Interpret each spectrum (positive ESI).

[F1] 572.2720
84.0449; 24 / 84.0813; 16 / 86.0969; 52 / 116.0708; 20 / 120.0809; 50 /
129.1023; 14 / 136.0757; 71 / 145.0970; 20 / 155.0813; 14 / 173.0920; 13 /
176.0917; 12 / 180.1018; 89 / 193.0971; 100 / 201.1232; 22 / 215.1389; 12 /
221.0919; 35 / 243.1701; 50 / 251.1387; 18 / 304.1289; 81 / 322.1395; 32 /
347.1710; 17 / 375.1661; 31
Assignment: Small ions: 173.0920 C7H13N2O3+, 155.0813 C7H11N2O2+, 145.0970 C6H13N2O2+, 136.0757 C8H10NO+, 116.0708 C5H10NO2+, 86.0969 C5H12N+, 84.0813 C5H10N+, 84.0449 C4H6NO+. Commonly read as 136.0757 (tyrosine immonium), 86.0969 (leucine or isoleucine immonium), 84.0813 (lysine or pipecolate immonium), though other structures fit. No formula scored well. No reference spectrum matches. It comes off at 4.7 min.

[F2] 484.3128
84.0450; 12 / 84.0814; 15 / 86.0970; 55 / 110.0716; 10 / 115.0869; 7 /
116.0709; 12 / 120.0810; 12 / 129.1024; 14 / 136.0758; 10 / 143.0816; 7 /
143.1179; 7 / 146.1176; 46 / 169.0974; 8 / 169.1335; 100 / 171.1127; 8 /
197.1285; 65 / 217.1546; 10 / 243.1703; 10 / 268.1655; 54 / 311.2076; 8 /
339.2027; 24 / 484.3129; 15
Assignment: Likely formula C23H41N5O6 ([M+H]+, ion C23H42N5O6+). (p = 0.82). It comes off at 4.4 min.
Annotated peaks: 84.0450 C4H6NO+; 84.0814 C5H10N+; 86.0970 C5H12N+; 110.0716 C5H8N3+; 115.0869 C5H11N2O+; 116.0709 C5H10NO2+; 136.0758 C8H10NO+; 143.0816 C6H11N2O2+; 143.1179 C7H15N2O+; 146.1176 C7H16NO2+; 169.0974 C8H13N2O2+; 169.1335 C9H17N2O+; 171.1127 C8H15N2O2+; 197.1285 C10H17N2O2+; 217.1546 C10H21N2O3+; 243.1703 C12H23N2O3+; 268.1655 C13H22N3O3+; 311.2076 C15H27N4O3+; 339.2027 C16H27N4O4+; 484.3129 precursor

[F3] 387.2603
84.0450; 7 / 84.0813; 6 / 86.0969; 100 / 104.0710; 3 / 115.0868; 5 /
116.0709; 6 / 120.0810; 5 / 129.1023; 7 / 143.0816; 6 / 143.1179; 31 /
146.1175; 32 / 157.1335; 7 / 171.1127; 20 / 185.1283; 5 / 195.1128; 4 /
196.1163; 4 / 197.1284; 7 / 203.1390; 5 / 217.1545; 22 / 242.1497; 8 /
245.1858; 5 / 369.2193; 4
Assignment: Likely formula C18H34N4O5 ([M+H]+, ion C18H35N4O5+). (p = 0.81). It comes off at 4.3 min.
Annotated peaks: 84.0450 C4H6NO+; 84.0813 C5H10N+; 86.0969 C5H12N+; 115.0868 C5H11N2O+; 116.0709 C5H10NO2+; 143.0816 C6H11N2O2+; 143.1179 C7H15N2O+; 146.1175 C7H16NO2+; 157.1335 C8H17N2O+; 171.1127 C8H15N2O2+; 185.1283 C9H17N2O2+; 197.1284 C10H17N2O2+; 203.1390 C9H19N2O3+; 217.1545 C10H21N2O3+; 242.1497 C11H20N3O3+; 245.1858 C12H25N2O3+

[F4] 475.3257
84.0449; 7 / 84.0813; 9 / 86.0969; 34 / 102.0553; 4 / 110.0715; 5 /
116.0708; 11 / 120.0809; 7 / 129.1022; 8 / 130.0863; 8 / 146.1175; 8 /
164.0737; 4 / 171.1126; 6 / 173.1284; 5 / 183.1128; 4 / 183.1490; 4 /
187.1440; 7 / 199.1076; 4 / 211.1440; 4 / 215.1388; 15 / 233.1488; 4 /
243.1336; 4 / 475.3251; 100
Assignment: Tentatively O=C1CCCCCNC(=O)CCCCCNC(=O)CCCCCNC(=O)CCCCCN1 or a related isomer (C24H44N4O4, [M+Na]+). Likely class: Lactams. Another ion of the same compound would help confirm this. (p = 0.50). It comes off at 4.5 min.
Annotated peaks: 84.0449 C4H6NO+; 84.0813 C5H10N+; 86.0969 C5H12N+; 102.0553 C4H8NO2+; 110.0715 C5H8N3+; 116.0708 C5H10NO2+; 130.0863 C6H12NO2+; 146.1175 C7H16NO2+; 171.1126 C8H15N2O2+; 173.1284 C8H17N2O2+; 183.1128 C9H15N2O2+; 183.1490 C10H19N2O+; 187.1440 C9H19N2O2+; 199.1076 C9H15N2O3+; 211.1440 C11H19N2O2+; 215.1388 C10H19N2O3+; 233.1488 C10H21N2O4+; 243.1336 C11H19N2O4+; 475.3251 precursor

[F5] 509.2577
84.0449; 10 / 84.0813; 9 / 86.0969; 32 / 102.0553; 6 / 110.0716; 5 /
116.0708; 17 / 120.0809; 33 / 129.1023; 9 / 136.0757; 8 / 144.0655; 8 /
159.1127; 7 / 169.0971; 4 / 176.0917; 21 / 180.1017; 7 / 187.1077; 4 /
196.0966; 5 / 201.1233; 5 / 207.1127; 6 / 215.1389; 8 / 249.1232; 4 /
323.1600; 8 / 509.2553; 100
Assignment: Small ions: 169.0971 C8H13N2O2+, 159.1127 C7H15N2O2+, 144.0655 C6H10NO3+, 136.0757 C8H10NO+, 116.0708 C5H10NO2+, 110.0716 C5H8N3+, 102.0553 C4H8NO2+, 86.0969 C5H12N+, 84.0813 C5H10N+, 84.0449 C4H6NO+. Commonly read as 136.0757 (tyrosine immonium), 86.0969 (leucine or isoleucine immonium), 84.0813 (lysine or pipecolate immonium), though other structures fit. No formula scored well. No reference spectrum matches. It comes off at 4.7 min.

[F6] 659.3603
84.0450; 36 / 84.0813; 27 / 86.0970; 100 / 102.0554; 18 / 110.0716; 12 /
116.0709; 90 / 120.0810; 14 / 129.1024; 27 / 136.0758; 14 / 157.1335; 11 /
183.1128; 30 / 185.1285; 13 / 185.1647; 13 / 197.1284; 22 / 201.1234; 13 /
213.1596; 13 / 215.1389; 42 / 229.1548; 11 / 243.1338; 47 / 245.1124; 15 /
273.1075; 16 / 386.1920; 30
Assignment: Small ions: 157.1335 C8H17N2O+, 136.0758 C8H10NO+, 116.0709 C5H10NO2+, 110.0716 C5H8N3+, 102.0554 C4H8NO2+, 86.0970 C5H12N+, 84.0813 C5H10N+, 84.0450 C4H6NO+. Commonly read as 86.0970 (leucine or isoleucine immonium), 84.0813 (lysine or pipecolate immonium), 84.0450 (glutamate or glutamine fragment), though other structures fit. Candidate ion formulas, none certain: C29H51N6O11+, score 0.14. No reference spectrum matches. It comes off at 4.5 min.

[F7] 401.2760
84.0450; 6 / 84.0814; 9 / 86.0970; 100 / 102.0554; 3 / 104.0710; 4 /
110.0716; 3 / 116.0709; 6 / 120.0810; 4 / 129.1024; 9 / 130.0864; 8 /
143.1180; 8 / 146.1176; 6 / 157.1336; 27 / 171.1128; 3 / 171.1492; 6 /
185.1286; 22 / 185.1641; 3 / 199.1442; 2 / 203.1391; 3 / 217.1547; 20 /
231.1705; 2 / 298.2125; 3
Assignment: Likely formula C19H36N4O5 ([M+H]+, ion C19H37N4O5+). (p = 0.82). It comes off at 4.4 min.
Annotated peaks: 84.0450 C4H6NO+; 84.0814 C5H10N+; 86.0970 C5H12N+; 116.0709 C5H10NO2+; 130.0864 C6H12NO2+; 143.1180 C7H15N2O+; 146.1176 C7H16NO2+; 157.1336 C8H17N2O+; 171.1492 C9H19N2O+; 185.1286 C9H17N2O2+; 217.1547 C10H21N2O3+

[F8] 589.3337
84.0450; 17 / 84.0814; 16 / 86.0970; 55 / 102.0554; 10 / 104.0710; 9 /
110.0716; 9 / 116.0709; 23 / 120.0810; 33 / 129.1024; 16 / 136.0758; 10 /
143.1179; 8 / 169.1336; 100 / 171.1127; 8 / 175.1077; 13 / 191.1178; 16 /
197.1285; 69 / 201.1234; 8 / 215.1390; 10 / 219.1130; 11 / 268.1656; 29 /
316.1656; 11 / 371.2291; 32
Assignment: Small ions: 171.1127 C8H15N2O2+, 169.1336 C9H17N2O+, 143.1179 C7H15N2O+, 136.0758 C8H10NO+, 116.0709 C5H10NO2+, 110.0716 C5H8N3+, 104.0710 C4H10NO2+, 102.0554 C4H8NO2+, 86.0970 C5H12N+. Commonly read as 86.0970 (leucine or isoleucine immonium), though other structures fit. No formula scored well. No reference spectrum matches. It comes off at 4.6 min.

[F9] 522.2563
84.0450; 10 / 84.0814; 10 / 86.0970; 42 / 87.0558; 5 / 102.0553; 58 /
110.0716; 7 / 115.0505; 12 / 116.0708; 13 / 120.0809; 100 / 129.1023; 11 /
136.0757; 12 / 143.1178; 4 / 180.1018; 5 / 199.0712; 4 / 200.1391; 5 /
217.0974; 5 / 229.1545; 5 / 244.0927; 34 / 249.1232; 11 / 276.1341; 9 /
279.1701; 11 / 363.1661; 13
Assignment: Small ions: 136.0757 C8H10NO+, 116.0708 C5H10NO2+, 115.0505 C4H7N2O2+, 110.0716 C5H8N3+, 102.0553 C4H8NO2+, 87.0558 C3H7N2O+, 86.0970 C5H12N+, 84.0814 C5H10N+, 84.0450 C4H6NO+. Commonly read as 86.0970 (leucine or isoleucine immonium), though other structures fit. No formula scored well. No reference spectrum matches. It comes off at 4.6 min.

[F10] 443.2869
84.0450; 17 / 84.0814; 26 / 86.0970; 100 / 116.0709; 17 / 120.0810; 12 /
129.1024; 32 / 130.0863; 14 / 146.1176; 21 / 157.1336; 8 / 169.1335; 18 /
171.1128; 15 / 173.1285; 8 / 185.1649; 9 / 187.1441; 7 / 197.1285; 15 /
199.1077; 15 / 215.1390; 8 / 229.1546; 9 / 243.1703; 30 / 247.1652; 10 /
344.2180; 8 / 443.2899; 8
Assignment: Likely formula C21H38N4O6 ([M+H]+, ion C21H39N4O6+). A better scan would help confirm this. (p = 0.83). It comes off at 4.6 min.
Annotated peaks: 84.0450 C4H6NO+; 84.0814 C5H10N+; 86.0970 C5H12N+; 116.0709 C5H10NO2+; 130.0863 C6H12NO2+; 146.1176 C7H16NO2+; 157.1336 C8H17N2O+; 169.1335 C9H17N2O+; 171.1128 C8H15N2O2+; 173.1285 C8H17N2O2+; 185.1649 C10H21N2O+; 187.1441 C9H19N2O2+; 197.1285 C10H17N2O2+; 199.1077 C9H15N2O3+; 215.1390 C10H19N2O3+; 229.1546 C11H21N2O3+; 243.1703 C12H23N2O3+; 247.1652 C11H23N2O4+; 344.2180 C16H30N3O5+; 443.2899 precursor

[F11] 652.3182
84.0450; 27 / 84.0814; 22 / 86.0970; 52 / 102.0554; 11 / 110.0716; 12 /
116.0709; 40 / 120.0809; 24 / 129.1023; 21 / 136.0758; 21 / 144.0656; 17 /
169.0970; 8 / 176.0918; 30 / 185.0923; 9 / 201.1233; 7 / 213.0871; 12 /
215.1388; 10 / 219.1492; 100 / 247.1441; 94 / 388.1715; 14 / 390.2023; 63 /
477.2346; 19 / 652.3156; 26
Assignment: Small ions: 169.0970 C8H13N2O2+, 144.0656 C6H10NO3+, 136.0758 C8H10NO+, 116.0709 C5H10NO2+, 110.0716 C5H8N3+, 102.0554 C4H8NO2+, 86.0970 C5H12N+, 84.0814 C5H10N+. Commonly read as 136.0758 (tyrosine immonium), 86.0970 (leucine or isoleucine immonium), 84.0814 (lysine or pipecolate immonium), though other structures fit. Candidate ion formulas, none certain: C30H46N5O11+, score 0.08. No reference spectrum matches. It comes off at 4.5 min.

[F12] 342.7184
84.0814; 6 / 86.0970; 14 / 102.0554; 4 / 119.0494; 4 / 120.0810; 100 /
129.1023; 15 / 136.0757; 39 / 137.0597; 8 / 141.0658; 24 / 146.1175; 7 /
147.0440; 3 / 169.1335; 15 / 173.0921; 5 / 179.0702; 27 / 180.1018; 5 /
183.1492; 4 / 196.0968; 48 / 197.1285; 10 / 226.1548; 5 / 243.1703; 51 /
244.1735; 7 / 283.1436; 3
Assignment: Small ions: 141.0658 C6H9N2O2+, 136.0757 C8H10NO+, 86.0970 C5H12N+, 84.0814 C5H10N+. Commonly read as 136.0757 (tyrosine immonium), though other structures fit. No formula scored well. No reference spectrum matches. It comes off at 4.3 min.

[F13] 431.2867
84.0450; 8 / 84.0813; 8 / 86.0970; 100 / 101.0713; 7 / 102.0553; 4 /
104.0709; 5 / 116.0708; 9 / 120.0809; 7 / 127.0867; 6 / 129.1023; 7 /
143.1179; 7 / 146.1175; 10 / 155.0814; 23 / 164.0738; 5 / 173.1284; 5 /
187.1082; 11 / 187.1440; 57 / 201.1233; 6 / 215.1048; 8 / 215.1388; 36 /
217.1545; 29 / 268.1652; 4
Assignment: Best ion formula, uncertain: C20H39N4O6+. Another ion of the same compound would help confirm this. (p = 0.82). It comes off at 4.4 min.
Annotated peaks: 84.0450 C4H6NO+; 84.0813 C5H10N+; 86.0970 C5H12N+; 101.0713 C4H9N2O+; 102.0553 C4H8NO2+; 104.0709 C4H10NO2+; 116.0708 C5H10NO2+; 127.0867 C6H11N2O+; 143.1179 C7H15N2O+; 146.1175 C7H16NO2+; 155.0814 C7H11N2O2+; 173.1284 C8H17N2O2+; 187.1082 C8H15N2O3+; 187.1440 C9H19N2O2+; 201.1233 C9H17N2O3+; 215.1388 C10H19N2O3+; 217.1545 C10H21N2O3+; 268.1652 C13H22N3O3+

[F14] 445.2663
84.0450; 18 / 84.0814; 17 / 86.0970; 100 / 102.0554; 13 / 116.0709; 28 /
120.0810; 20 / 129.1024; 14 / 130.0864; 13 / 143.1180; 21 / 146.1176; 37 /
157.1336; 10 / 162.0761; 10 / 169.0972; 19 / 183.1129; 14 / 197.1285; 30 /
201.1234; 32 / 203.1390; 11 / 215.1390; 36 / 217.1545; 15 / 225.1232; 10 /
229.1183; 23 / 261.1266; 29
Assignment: Likely formula C20H36N4O7 ([M+H]+, ion C20H37N4O7+). A better scan would help confirm this. (p = 0.74). It comes off at 4.6 min.
Annotated peaks: 84.0450 C4H6NO+; 84.0814 C5H10N+; 86.0970 C5H12N+; 102.0554 C4H8NO2+; 116.0709 C5H10NO2+; 130.0864 C6H12NO2+; 143.1180 C7H15N2O+; 146.1176 C7H16NO2+; 157.1336 C8H17N2O+; 162.0761 C6H12NO4+; 169.0972 C8H13N2O2+; 183.1129 C9H15N2O2+; 197.1285 C10H17N2O2+; 201.1234 C9H17N2O3+; 203.1390 C9H19N2O3+; 215.1390 C10H19N2O3+; 217.1545 C10H21N2O3+; 225.1232 C11H17N2O3+; 229.1183 C10H17N2O4+

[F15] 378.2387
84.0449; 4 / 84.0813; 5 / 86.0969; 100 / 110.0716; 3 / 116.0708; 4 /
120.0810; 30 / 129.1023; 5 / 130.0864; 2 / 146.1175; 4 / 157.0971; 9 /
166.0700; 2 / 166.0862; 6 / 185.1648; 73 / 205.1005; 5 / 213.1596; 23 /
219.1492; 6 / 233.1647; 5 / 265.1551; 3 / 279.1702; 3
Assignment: Tentatively Ile-Val-Phe, CCC(C)C(N)C(=O)NC(C(=O)NC(Cc1ccccc1)C(=O)O)C(C)C or a related isomer (C20H31N3O4, [M+H]+). Likely class: Polypeptides. (p = 0.52). It comes off at 4.4 min.
Possible structures for C20H31N3O4 [M+H]+ (probability): Ile-Val-Phe, CCC(C)C(N)C(=O)NC(C(=O)NC(Cc1ccccc1)C(=O)O)C(C)C 13%; Leu-Val-Phe, CC(C)CC(N)C(=O)NC(C(=O)NC(Cc1ccccc1)C(=O)O)C(C)C 10%; Val-Leu-Phe, CC(C)CC(NC(=O)C(N)C(C)C)C(=O)NC(Cc1ccccc1)C(=O)O 7%; Val-Ile-Phe, CCC(C)C(NC(=O)C(N)C(C)C)C(=O)NC(Cc1ccccc1)C(=O)O 6%; something else 64%
Annotated peaks: 84.0813 C5H10N+; 86.0969 C5H12N+; 157.0971 C7H13N2O2+; 166.0862 C9H12NO2+; 185.1648 C10H21N2O+; 205.1005 C16H13+; 213.1596 C11H21N2O2+; 219.1492 C13H19N2O+; 233.1647 C14H21N2O+

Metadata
Organism listed for the study: Lingulodinium
Acquired on: Q Exactive
Material: seawater dissolved organic matter (PPL extracted)
Setting: coastal pier, red tide bloom
Method: positive mode
Study: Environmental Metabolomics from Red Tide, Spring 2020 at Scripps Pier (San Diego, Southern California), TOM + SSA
